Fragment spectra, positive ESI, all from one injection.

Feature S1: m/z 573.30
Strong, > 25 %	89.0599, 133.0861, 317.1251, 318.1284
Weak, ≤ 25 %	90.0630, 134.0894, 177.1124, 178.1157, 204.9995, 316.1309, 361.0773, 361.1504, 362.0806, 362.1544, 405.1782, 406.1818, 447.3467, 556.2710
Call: By mass alone: 133.0861 C6H13O3+, 89.0599 C4H9O2+. Often a marker: 133.0861 (polyethylene glycol unit), 89.0599 (polyethylene glycol unit); isomers are possible. No confident formula. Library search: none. Retention time: 659 s.

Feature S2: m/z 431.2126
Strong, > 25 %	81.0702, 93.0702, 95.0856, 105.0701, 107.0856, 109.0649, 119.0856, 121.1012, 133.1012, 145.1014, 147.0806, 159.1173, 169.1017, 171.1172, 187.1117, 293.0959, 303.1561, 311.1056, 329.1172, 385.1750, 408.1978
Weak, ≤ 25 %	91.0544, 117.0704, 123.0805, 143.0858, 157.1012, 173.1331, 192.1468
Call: By mass alone: 173.1331 C13H17+, 171.1172 C13H15+, 169.1017 C13H13+, 159.1173 C12H15+, 157.1012 C12H13+, 145.1014 C11H13+, 143.0858 C11H11+, 133.1012 C10H13+, 123.0805 C8H11O+, 121.1012 C9H13+, 119.0856 C9H11+, 117.0704 C9H9+, 109.0649 C7H9O+, 107.0856 C8H11+, 105.0701 C8H9+, 95.0856 C7H11+, 93.0702 C7H9+, 91.0544 C7H7+, 81.0702 C6H9+. No confident formula. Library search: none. Retention time: 600 s.

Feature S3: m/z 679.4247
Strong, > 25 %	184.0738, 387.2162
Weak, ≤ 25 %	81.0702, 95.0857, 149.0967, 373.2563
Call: By mass alone: 149.0967 C10H13O+, 95.0857 C7H11+, 81.0702 C6H9+. No confident formula. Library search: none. Retention time: 602 s.

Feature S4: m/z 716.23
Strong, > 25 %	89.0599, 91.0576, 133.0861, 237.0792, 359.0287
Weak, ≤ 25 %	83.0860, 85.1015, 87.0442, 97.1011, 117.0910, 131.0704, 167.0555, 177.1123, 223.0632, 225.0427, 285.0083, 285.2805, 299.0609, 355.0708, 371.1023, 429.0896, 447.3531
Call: Likely siloxane background ion. Retention time: 675 s.

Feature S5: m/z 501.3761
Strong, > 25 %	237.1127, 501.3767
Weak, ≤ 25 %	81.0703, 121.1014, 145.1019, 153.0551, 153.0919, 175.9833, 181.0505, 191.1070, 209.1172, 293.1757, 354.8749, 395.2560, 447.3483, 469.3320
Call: By mass alone: 153.0919 C9H13O2+, 153.0551 C8H9O3+, 145.1019 C11H13+, 121.1014 C9H13+. No confident formula. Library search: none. Retention time: 674 s.

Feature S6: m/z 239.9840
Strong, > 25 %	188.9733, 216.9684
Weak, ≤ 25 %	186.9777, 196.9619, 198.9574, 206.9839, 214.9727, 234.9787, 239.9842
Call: Likely inorganic or metal-containing ion. Retention time: 443 s.

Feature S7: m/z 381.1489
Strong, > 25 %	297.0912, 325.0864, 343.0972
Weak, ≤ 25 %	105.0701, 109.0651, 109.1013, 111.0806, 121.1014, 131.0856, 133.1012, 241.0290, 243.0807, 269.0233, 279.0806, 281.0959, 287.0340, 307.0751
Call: By mass alone: 121.1014 C9H13+, 109.1013 C8H13+, 105.0701 C8H9+. No confident formula. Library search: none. Retention time: 556 s.

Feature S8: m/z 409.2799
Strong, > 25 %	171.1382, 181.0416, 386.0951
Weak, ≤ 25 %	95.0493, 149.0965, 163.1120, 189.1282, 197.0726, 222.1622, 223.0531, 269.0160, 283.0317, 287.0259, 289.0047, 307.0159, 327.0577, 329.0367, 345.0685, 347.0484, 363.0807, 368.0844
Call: By mass alone: 171.1382 C10H19O2+, 163.1120 C11H15O+. No confident formula. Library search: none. Retention time: 554 s.

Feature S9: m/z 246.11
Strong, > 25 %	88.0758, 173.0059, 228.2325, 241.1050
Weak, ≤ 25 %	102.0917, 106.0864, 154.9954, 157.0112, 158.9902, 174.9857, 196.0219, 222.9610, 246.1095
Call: By mass alone: 106.0864 C4H12NO2+, 102.0917 C5H12NO+, 88.0758 C4H10NO+. No confident formula. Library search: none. Retention time: 434 s.

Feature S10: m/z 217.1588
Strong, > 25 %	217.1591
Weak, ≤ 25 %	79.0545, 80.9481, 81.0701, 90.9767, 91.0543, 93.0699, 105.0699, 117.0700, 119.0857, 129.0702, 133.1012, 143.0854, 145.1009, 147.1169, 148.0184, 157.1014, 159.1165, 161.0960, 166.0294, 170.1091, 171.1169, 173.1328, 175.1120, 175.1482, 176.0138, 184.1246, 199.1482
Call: By mass alone: 173.1328 C13H17+, 171.1169 C13H15+, 159.1165 C12H15+, 157.1014 C12H13+, 147.1169 C11H15+, 145.1009 C11H13+, 143.0854 C11H11+, 133.1012 C10H13+, 129.0702 C10H9+, 119.0857 C9H11+, 117.0700 C9H9+, 105.0699 C8H9+, 93.0699 C7H9+, 91.0543 C7H7+, 81.0701 C6H9+, 79.0545 C6H7+. No confident formula. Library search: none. Retention time: 640 s.

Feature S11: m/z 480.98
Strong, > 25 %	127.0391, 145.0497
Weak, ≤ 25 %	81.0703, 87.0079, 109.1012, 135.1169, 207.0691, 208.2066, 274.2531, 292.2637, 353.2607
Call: By mass alone: 127.0391 C6H7O3+, 87.0079 C3H3O3+, 81.0703 C6H9+. No confident formula. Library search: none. Retention time: 467 s.

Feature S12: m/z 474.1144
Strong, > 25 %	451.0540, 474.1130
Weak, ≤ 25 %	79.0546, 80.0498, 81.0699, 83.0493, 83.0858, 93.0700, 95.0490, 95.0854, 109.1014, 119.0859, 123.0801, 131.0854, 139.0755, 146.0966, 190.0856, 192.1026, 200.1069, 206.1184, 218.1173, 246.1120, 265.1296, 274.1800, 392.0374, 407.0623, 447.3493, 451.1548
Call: By mass alone: 146.0966 C10H12N+, 131.0854 C10H11+, 119.0859 C9H11+, 109.1014 C8H13+, 95.0854 C7H11+, 93.0700 C7H9+, 83.0858 C6H11+, 83.0493 C5H7O+, 81.0699 C6H9+, 80.0498 C5H6N+, 79.0546 C6H7+. No confident formula. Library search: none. Retention time: 429 s.

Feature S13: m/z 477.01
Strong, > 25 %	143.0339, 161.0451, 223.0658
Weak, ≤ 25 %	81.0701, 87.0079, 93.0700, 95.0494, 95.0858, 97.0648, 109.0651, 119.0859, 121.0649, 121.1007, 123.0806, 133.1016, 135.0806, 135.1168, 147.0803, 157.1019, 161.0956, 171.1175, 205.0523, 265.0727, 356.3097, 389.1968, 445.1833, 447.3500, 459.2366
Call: By mass alone: 171.1175 C13H15+, 157.1019 C12H13+, 135.1168 C10H15+, 135.0806 C9H11O+, 133.1016 C10H13+, 123.0806 C8H11O+, 121.1007 C9H13+, 121.0649 C8H9O+, 119.0859 C9H11+, 109.0651 C7H9O+, 97.0648 C6H9O+, 95.0858 C7H11+, 95.0494 C6H7O+, 93.0700 C7H9+, 87.0079 C3H3O3+, 81.0701 C6H9+. No confident formula. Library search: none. Retention time: 445 s.

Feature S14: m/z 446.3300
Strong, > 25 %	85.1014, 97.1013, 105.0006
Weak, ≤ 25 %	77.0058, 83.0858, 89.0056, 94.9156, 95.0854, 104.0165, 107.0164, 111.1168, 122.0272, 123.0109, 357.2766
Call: By mass alone: 111.1168 C8H15+, 97.1013 C7H13+, 85.1014 C6H13+, 83.0858 C6H11+. No confident formula. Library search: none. Retention time: 699 s.

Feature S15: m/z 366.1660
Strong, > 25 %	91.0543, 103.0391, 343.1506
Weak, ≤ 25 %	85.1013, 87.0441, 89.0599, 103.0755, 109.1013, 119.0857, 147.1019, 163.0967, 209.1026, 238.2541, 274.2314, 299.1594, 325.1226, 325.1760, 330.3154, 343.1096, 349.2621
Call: By mass alone: 147.1019 C7H15O3+, 103.0755 C5H11O2+, 103.0391 C4H7O3+, 91.0543 C7H7+, 89.0599 C4H9O2+, 87.0441 C4H7O2+, 85.1013 C6H13+. Often a marker: 91.0543 (benzyl or tropylium), 89.0599 (polyethylene glycol unit); isomers are possible. No confident formula. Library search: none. Retention time: 620 s.

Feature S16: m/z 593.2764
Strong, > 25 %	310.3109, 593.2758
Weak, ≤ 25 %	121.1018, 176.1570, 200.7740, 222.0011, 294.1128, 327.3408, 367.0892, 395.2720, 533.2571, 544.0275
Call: By mass alone: 121.1018 C9H13+. No confident formula. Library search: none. Retention time: 679 s.

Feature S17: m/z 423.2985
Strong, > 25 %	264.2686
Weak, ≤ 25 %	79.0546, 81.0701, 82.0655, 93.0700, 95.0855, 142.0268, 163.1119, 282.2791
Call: By mass alone: 163.1119 C11H15O+, 95.0855 C7H11+, 93.0700 C7H9+, 82.0655 C5H8N+. No confident formula. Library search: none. Retention time: 543 s.

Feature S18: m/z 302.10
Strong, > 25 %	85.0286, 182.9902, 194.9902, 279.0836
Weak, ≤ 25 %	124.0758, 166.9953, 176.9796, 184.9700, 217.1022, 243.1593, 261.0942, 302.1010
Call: By mass alone: 124.0758 C7H10NO+, 85.0286 C4H5O2+. No confident formula. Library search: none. Retention time: 409 s.

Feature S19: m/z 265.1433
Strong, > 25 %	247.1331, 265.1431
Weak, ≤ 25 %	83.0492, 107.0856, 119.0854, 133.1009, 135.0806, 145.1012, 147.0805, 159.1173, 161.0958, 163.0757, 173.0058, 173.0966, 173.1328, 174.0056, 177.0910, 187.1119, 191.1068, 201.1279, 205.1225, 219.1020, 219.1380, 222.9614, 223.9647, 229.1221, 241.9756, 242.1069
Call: By mass alone: 173.1328 C13H17+, 159.1173 C12H15+, 145.1012 C11H13+, 135.0806 C9H11O+, 133.1009 C10H13+, 119.0854 C9H11+, 107.0856 C8H11+, 83.0492 C5H7O+. No confident formula. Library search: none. Retention time: 384 s.

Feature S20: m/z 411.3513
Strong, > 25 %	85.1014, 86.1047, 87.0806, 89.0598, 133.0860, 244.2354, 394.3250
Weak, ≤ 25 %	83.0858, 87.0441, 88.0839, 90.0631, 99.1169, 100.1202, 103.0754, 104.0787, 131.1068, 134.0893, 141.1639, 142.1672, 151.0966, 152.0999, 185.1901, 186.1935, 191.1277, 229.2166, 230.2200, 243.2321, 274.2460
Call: Tentatively 2-[2-[2-[2-(2-undecoxyethoxy)ethoxy]ethoxy]ethoxy]ethanol, CCCCCCCCCCCOCCOCCOCCOCCOCCO or a related isomer (C21H44O6, [M+NH4]+). Class: Organooxygen compounds. The selected precursor is its M+1 isotope peak. Retention time: 635 s.

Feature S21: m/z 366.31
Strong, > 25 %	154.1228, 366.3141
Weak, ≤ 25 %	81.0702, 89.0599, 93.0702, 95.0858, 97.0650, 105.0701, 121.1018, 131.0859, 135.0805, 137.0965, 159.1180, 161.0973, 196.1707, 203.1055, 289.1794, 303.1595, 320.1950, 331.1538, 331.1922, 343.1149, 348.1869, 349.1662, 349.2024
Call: By mass alone: 154.1228 C9H16NO+, 105.0701 C8H9+, 97.0650 C6H9O+, 81.0702 C6H9+. No confident formula. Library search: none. Retention time: 451 s.

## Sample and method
Source given for the study: Pseudonitzschia
Instrument: Q-Exactive
Setting: coastal seawater site
Material: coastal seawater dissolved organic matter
Extract: unfiltered
Data set: Pseudonitzschia Metabolomes
Keywords: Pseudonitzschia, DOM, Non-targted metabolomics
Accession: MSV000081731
